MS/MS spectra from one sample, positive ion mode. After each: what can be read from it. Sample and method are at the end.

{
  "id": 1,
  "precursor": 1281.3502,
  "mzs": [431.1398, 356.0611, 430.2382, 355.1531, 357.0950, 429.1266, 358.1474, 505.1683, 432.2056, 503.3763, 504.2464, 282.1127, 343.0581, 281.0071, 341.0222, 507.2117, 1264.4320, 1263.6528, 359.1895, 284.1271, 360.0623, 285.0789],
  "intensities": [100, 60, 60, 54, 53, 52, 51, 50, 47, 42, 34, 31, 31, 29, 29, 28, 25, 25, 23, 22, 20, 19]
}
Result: Reads as siloxane background ion. A better scan would help confirm this. Estimated probability 0.93. RT = 70.1 min

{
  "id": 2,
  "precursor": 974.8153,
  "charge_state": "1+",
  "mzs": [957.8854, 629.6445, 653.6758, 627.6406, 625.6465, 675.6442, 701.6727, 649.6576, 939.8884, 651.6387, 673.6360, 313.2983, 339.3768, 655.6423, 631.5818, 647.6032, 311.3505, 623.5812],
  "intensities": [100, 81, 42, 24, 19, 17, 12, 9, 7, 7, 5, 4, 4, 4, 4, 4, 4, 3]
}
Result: Best ion formula, uncertain: C63H108NO6+. RT = 70.3 min

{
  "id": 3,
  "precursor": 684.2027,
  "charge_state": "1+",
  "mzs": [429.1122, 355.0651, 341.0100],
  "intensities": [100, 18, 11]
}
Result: Reads as siloxane background ion. A better scan would help confirm this. Estimated probability 0.93. RT = 70.4 min

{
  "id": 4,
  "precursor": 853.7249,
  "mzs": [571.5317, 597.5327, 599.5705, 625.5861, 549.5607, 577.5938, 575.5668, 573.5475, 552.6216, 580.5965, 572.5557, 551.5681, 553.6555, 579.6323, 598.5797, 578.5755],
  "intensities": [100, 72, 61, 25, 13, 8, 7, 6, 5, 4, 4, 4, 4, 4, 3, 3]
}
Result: Composition C53H98NaO6+; not identified further. A better scan would help confirm this. RT = 70.6 min

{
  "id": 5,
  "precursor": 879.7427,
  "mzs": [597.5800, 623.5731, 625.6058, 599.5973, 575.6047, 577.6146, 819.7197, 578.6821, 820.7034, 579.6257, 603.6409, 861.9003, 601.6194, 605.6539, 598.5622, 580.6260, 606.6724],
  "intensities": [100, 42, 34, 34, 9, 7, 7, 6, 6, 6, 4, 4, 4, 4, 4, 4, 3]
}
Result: Best ion formula, uncertain: C57H99O6+. RT = 70.6 min

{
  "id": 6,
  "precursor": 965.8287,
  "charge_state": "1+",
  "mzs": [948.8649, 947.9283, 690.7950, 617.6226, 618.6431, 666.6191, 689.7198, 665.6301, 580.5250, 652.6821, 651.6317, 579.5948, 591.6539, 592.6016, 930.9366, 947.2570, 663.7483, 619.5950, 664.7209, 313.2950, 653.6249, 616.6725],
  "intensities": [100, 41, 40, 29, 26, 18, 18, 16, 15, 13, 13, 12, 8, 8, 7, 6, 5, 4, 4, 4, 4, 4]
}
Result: Best ion formula, uncertain: C61H109N2O6+. Another ion of the same compound would help confirm this. RT = 71.0 min

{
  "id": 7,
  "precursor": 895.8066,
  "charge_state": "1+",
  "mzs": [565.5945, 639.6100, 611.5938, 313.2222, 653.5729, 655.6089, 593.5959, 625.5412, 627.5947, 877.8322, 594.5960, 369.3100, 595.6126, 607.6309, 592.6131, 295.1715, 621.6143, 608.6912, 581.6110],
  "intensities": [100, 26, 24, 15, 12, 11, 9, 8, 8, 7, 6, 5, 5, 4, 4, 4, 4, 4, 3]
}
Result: Composition C59H107O5+; not identified further. A better scan would help confirm this. RT = 72.3 min

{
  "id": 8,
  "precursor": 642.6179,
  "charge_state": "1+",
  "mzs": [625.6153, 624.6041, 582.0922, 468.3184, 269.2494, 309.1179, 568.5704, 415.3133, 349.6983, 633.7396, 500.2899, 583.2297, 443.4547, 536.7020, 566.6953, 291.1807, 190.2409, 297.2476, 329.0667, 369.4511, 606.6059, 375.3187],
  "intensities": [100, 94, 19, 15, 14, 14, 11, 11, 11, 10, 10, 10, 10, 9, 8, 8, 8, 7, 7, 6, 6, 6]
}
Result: Best ion formula, uncertain: C43H80NO2+. RT = 73.4 min

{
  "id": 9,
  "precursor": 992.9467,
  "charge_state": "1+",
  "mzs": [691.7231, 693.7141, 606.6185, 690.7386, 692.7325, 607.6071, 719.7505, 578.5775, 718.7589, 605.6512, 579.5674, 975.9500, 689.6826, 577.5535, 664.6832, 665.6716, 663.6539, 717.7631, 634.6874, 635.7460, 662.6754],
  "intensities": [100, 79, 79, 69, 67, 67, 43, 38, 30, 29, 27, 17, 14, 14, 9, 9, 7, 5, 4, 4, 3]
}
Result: Best ion formula, uncertain: C63H124NO6+. The selected precursor is its M+2 isotope peak. Estimated probability 0.88. RT = 74.2 min

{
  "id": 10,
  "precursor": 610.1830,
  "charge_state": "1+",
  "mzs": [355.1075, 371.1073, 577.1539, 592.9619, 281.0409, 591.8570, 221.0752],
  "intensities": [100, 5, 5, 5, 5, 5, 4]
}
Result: Reads as siloxane background ion. A better scan would help confirm this. Estimated probability 0.93. RT = 74.2 min

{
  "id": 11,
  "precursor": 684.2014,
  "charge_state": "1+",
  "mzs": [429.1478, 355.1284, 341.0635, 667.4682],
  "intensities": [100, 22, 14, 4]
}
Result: Reads as siloxane background ion. A better scan would help confirm this. Estimated probability 0.93. RT = 74.3 min

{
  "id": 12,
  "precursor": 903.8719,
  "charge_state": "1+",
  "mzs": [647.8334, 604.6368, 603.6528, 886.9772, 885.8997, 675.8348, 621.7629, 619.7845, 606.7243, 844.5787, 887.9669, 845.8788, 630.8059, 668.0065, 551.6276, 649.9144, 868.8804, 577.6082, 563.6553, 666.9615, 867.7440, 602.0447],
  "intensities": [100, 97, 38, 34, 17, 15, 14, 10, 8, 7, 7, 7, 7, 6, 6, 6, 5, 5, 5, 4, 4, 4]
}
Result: Best ion formula, uncertain: C59H115O5+. A better scan would help confirm this. RT = 74.3 min

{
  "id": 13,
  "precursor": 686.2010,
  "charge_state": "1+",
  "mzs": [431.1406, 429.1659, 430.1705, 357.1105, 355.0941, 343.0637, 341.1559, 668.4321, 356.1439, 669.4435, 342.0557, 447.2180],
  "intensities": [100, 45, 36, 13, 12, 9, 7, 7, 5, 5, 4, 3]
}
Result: Reads as siloxane background ion. A better scan would help confirm this. Estimated probability 0.93. RT = 74.9 min

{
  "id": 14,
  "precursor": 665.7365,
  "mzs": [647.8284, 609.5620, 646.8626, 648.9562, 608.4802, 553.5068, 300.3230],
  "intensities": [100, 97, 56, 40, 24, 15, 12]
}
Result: Reads as inorganic or metal-containing ion. Estimated probability 0.65. RT = 74.9 min

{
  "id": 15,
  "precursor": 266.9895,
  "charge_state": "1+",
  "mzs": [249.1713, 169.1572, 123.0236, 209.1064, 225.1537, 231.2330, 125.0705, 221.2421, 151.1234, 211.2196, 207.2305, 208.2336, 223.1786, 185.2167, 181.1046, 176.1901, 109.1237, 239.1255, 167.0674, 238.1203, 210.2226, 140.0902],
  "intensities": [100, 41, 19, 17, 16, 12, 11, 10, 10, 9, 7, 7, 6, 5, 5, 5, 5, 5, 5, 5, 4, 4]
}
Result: Reads as inorganic or metal-containing ion. A better scan would help confirm this. Estimated probability 0.78. RT = 75.0 min

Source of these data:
Species: Homo sapiens
Mass spectrometer: LTQ Orbitrap Velos
Preparation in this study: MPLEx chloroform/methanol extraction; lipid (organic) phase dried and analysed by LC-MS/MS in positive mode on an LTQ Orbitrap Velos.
Run details: treatment: mock infection; material: Calu-3 2B4 cells; method: lipidomics, positive mode; time: 3 hours
Title: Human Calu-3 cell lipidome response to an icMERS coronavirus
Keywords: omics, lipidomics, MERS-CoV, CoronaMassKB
